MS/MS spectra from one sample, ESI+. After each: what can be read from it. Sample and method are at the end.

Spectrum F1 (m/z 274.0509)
55.935 12
57.071 28 C4H9+
71.086 22
81.070 13 C6H9+ (C6H4NNaO3S lost)
86.097 15
89.060 10
90.948 23
95.086 15 C7H11+ (C5H2NNaO3S lost)
108.045 17 C6H6NO+ (C6H7NaO2S lost)
217.104 15
247.121 11
255.213 10
259.028 56 C11H10NNaO3S+•
274.051 100 precursor
Interpretation: Ion C12H13NNaO3S+, likely [M+Na]+ of C12H13NO3S; structure open. Another ion of the same compound would help confirm this. Estimated probability 0.84. Observed at 6.4 min.

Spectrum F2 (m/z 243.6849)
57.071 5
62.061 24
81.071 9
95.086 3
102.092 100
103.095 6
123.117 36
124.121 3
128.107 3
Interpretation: No annotation. Observed at 6.4 min.

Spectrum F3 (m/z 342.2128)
57.071 9 C4H9+
71.086 10 C5H11+
86.097 8 C5H12N+
87.045 100 C4H7O2+
89.060 14 C4H9O2+
99.008 44 C4H3O3+
105.034 9 C7H5O+
113.060 6 C6H9O2+
117.019 29 C4H5O4+
131.071 17 C6H11O3+
133.087 5 C6H13O3+
163.076 20 C10H11O2+ (C4H21NO6 lost)
240.232 7
282.244 7
Interpretation: Ion formula probably C14H32NO8+. Estimated probability 0.64. Observed at 6.4 min.

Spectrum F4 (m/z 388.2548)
70.066 22
72.081 16
84.045 16
84.082 24
86.097 40
87.045 100 C4H7O2+
89.060 73 C4H9O2+
110.072 22
111.044 26 C6H7O2+
129.055 40 C6H9O3+
129.103 21
131.071 26 C6H11O3+
133.086 42 C6H13O3+
147.065 45 C6H11O4+
Interpretation: Ion formula probably C16H38NO9+. Estimated probability 0.64. Observed at 6.4 min.

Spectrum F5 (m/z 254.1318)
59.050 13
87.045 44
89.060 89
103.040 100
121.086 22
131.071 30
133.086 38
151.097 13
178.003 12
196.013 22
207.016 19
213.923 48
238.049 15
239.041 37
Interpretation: Small ions: 59.050 C3H7O+. Observed at 6.4 min.

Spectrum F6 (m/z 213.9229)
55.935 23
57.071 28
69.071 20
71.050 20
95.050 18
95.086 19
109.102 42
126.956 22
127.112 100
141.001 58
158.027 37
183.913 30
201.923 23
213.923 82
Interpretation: Neutral losses: CH2O to 183.913. Observed at 6.4 min.

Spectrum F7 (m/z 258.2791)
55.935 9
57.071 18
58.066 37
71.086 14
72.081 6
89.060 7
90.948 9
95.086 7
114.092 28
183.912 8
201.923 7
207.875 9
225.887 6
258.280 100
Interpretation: Ion formula probably C16H36NO+. Observed at 6.4 min.

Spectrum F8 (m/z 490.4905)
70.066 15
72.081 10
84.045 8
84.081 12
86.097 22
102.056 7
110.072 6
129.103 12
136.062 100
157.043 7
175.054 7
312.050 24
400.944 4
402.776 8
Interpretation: Small ions: 110.072 C5H8N3+, 102.056 C4H8NO2+, 86.097 C5H12N+, 84.081 C5H10N+, 84.045 C4H6NO+, 72.081 C4H10N+, 70.066 C4H8N+. Observed at 6.4 min.

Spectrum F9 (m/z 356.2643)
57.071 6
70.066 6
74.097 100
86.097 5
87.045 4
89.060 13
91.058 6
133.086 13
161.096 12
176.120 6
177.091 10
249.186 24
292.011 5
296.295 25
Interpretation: Small ions: 133.086 C6H13O3+, 89.060 C4H9O2+, 74.097 C4H12N+, 70.066 C4H8N+, 57.071 C4H9+. Observed at 6.4 min.

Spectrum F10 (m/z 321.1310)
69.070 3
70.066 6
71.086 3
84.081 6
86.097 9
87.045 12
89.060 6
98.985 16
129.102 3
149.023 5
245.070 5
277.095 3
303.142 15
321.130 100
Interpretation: Small ions: 89.060 C4H9O2+, 87.045 C4H7O2+, 86.097 C5H12N+, 84.081 C5H10N+, 71.086 C5H11+, 70.066 C4H8N+, 69.070 C5H9+. Observed at 6.4 min.

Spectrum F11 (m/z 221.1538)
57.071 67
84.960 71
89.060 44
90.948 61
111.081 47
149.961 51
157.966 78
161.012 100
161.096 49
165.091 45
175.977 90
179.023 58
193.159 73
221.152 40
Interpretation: Ion C14H21O2+, likely [M+H]+ of C14H20O2; structure open. Some main peaks are unassigned, so the spectrum may be mixed. Observed at 6.5 min.

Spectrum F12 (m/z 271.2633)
57.071 49 C4H9+
69.071 25 C5H9+
71.086 38 C5H11+
83.086 21 C6H11+ (C11H24O2 lost)
85.102 23 C6H13+ (C11H22O2 lost)
87.045 19 C4H7O2+ (C13H28 lost)
89.060 43
95.086 24 C7H11+ (C10H24O2 lost)
103.040 41
103.076 37 C5H11O2+ (C12H24 lost)
133.086 24
229.217 22 C14H29O2+ (C3H6 lost)
240.233 100
271.263 48 precursor
Interpretation: Ion C17H35O2+, likely [M+H]+ of C17H34O2; structure open. Estimated probability 0.97. Observed at 6.5 min.

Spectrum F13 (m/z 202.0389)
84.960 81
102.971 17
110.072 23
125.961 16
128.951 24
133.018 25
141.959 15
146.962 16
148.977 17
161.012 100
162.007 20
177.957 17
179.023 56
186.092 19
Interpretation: Small ions: 110.072 C5H8N3+. Observed at 6.5 min.

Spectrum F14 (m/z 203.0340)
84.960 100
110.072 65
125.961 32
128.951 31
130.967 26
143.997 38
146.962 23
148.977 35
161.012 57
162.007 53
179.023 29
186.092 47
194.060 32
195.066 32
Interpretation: Small ions: 110.072 C5H8N3+. Observed at 6.5 min.

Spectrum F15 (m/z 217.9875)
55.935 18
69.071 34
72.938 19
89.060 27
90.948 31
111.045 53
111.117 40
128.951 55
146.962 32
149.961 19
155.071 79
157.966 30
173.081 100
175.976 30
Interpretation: Neutral losses: C2H2O to 175.976, C2H4O2 to 157.966, C6H10O5 to 55.935. Observed at 6.5 min.

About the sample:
Source given for the study: environmental samples
Method: amino acid targeted analysis
Material: fracking fluid
Title: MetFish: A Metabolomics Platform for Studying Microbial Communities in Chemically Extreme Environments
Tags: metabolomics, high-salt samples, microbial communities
